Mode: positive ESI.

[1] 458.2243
230.1123/100 (C9H16N3O4+)
244.1279/63 (C10H18N3O4+)
229.1197/44
229.1538/26 (C11H21N2O3+)
456.2695/18
215.1379/17 (C10H19N2O3+)
228.1318/11
183.1117/11 (C9H15N2O2+)
231.1099/10
230.1581/8
227.1016/6 (C10H15N2O4+)
211.1078/6 (C10H15N2O3+)
213.0872/6 (C9H13N2O4+)
245.1168/6 (C15H17O3+)
201.1217/5
231.1588/4
455.2212/4
246.1378/4
201.0872/3
187.0852/3
187.1085/3
261.0951/3
157.0993/3
205.0978/3
439.2577/3
213.1548/3
456.1750/3
240.1308/3
249.1052/2
254.1144/2
440.2164/2
359.1561/2
84.0417/2
441.1855/2
244.2684/2
147.0761/2
Call: Likely formula C19H31N5O8 ([M+H]+, ion C19H32N5O8+). Confidence 0.77. Observed at 1.4 min.
Possible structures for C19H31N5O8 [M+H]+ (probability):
  CC(C)C(NC(=O)C(N)CCC(=O)O)C(=O)N1CCCC1C(=O)NC(CC(N)=O)C(=O)O (in silico) (16%)
  not listed (84%)

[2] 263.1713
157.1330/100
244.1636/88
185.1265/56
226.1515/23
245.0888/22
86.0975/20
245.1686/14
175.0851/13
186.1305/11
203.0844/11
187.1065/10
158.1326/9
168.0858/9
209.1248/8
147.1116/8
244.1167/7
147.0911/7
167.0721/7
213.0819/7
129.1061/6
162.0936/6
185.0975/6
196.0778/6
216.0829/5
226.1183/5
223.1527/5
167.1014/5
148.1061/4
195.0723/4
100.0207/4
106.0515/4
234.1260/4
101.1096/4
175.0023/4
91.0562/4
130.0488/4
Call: Mass differences fit C6H6 to 185.1265. By mass alone: 86.0975 C5H12N+. Commonly read as 86.0975 (leucine or isoleucine immonium), though other structures fit. No formula scored well. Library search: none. Observed at 1.5 min.

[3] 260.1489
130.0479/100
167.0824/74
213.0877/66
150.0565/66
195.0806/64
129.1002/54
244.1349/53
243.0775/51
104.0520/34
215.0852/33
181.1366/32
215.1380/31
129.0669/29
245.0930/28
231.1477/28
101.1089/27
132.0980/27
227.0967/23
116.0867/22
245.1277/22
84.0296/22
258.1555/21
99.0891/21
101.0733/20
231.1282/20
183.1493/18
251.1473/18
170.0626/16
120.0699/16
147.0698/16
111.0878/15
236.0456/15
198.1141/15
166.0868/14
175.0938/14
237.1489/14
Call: Tentative composition C12H22NO5+. This scan alone may not settle the call. Much of the strong signal is not assigned to this ion. Observed at 1.4 min.

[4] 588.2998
187.1056/100
402.1961/94
285.1187/71
588.3000/63 (C24H42N7O10+ precursor)
303.1290/49
202.0830/38
384.1821/31
403.1917/24
286.1024/19
304.1182/15
244.1260/13
585.3279/11
586.3181/11
268.0905/10
385.1726/10
244.0959/9
102.0546/8 (C4H8NO2+)
257.1300/8
305.1224/8
375.2038/8
229.1561/8
259.1021/7
130.0476/7
230.1595/7 (C9H20N5O2+)
188.1068/7
456.2453/7
339.1613/7
374.1824/7 (C17H28NO8+)
229.1110/7
245.1310/6
185.0941/6
216.1057/6
173.1259/6
173.0945/6
326.1349/6 (C14H20N3O6+)
269.0793/6
Call: Tentative composition C24H42N7O10+. Confidence 0.78. Observed at 1.4 min.

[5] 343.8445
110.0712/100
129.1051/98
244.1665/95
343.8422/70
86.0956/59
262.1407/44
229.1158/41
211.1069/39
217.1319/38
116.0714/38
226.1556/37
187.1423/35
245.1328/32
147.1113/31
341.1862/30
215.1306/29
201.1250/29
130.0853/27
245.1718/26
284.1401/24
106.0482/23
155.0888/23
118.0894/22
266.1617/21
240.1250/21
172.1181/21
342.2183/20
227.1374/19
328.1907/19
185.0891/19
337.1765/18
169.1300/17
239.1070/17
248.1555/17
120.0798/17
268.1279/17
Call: By mass alone: 116.0714 C5H10NO2+, 106.0482 C3H8NO3+, 86.0956 C5H12N+. Commonly read as 86.0956 (leucine or isoleucine immonium), though other structures fit. No formula scored well. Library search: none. Observed at 1.4 min.

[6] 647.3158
647.3149/100 (C26H47N8O9S+ precursor)
583.3160/35
244.1349/14
584.3235/9
272.1344/6
245.1416/6
255.1079/6
566.2952/5
230.1153/4
229.1534/4
327.1697/4
444.2321/3
246.1410/3
229.1143/3
417.2371/3
567.2950/3
585.3423/3
183.1253/3
310.1450/3
645.3074/2
230.1545/2
244.1000/2
387.1848/2
512.3152/2
329.1879/2
312.1964/2
389.1938/2
453.2000/2
631.2845/2 (C25H43N8O9S+ (CH4 lost))
227.1107/2
285.1301/2
585.3162/2 (C25H45N8O6S+ (CH2O3 lost))
245.1056/2
556.2968/2
630.2982/2 (C26H44N7O9S+ (NH3 lost))
209.0918/2
Call: Tentative composition C26H47N8O9S+. Confidence 0.87. Observed at 1.5 min.

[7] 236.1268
190.1202/100 (C12H16NO+ (CH2O2 lost))
236.1261/67 (C13H18NO3+ precursor)
191.1251/15
119.0710/13 (C5H11O3+ (C8H7N lost))
175.1198/12
207.1126/12
189.0996/11
172.1128/10 (C12H14N+ (CH2O2 + H2O lost))
120.0811/9 (C8H10N+ (C5H8O3 lost))
144.0783/7
200.0362/7
162.1224/7
190.0890/6
178.0840/6 (C10H12NO2+ (C3H6O lost))
162.0885/6
120.0399/6
156.0748/5
129.0995/5
123.0438/5 (C7H7O2+ (C6H11NO lost))
192.1506/5
234.1214/5
228.1707/5
120.0219/5
113.0328/5
158.0960/5 (C11H12N+ (C2H6O3 lost))
102.0534/4 (C4H8NO2+ (C9H10O lost))
197.0742/4
119.0522/4
191.0850/3
118.0826/3
219.1226/3
229.1080/3
193.1295/3
172.1431/3
167.0775/2
123.0783/2
Call: Likely formula C13H17NO3 ([M+H]+, ion C13H18NO3+). Class: Carboxylic acids and derivatives. This scan alone may not settle the call. Confidence 0.92. Observed at 1.4 min.

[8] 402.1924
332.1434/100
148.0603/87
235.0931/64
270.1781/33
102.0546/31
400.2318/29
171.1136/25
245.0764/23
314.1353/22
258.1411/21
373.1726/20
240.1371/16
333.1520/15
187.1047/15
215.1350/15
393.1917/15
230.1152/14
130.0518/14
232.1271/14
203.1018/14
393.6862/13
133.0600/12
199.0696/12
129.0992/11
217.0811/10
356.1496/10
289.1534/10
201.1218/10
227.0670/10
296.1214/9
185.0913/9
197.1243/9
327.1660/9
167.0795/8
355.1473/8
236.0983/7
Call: Mass differences fit C2H6O to 356.1496, C6H10O5 to 240.1371. By mass alone: 102.0546 C4H8NO2+. No formula scored well. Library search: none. Observed at 1.4 min.

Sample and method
Source: Staphylococcus epidermidis
Instrument: maXis
Preparation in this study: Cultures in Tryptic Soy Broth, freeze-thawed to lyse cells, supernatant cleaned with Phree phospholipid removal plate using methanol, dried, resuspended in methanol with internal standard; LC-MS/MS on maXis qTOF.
Setting: healthy human skin isolate
Material: bacterial culture supernatant extract
Extract: methanol
Medium: Tryptic Soy Broth
Dataset: Staphylococcus healthy skin isolates
